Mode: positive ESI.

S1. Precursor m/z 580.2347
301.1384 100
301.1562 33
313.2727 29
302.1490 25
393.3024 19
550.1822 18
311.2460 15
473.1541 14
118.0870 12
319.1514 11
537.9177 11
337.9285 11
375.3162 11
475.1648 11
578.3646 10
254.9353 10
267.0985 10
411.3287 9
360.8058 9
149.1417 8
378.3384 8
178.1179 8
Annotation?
Low-mass fragments fit 149.1417 C5H17N4O+, 118.0870 C5H12NO2+. Retention 872 s.

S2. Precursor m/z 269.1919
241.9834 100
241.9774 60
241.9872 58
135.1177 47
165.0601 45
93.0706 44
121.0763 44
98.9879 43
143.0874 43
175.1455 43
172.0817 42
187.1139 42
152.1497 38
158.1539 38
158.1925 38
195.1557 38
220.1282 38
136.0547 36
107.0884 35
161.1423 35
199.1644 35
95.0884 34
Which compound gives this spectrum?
Low-mass fragments fit 135.1177 C10H15+, 93.0706 C7H9+. Retention 901 s.

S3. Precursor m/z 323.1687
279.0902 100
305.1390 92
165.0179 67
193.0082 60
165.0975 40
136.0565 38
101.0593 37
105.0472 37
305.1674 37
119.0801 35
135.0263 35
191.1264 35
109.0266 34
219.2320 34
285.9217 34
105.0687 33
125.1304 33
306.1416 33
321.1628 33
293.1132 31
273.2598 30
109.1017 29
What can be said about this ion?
Precursor loses C5H8O4 to 191.1264. Low-mass fragments fit 119.0801 C4H11N2O2+. Retention 938 s.

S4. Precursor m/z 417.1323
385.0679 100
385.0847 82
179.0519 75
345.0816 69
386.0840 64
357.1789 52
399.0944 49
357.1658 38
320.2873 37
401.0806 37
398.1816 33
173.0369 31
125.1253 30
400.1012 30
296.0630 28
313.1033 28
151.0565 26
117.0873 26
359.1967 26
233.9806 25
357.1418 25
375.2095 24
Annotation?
Precursor loses NH3 to 400.1012, CH5N to 386.0840. Retention 975 s.

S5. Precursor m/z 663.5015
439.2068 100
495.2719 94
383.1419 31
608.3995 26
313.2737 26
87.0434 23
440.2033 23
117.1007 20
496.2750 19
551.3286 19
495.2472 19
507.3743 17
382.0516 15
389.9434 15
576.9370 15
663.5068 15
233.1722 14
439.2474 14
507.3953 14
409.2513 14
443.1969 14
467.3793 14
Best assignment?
Low-mass fragments fit 117.1007 C5H13N2O+, 87.0434 C4H7O2+. Retention 983 s.
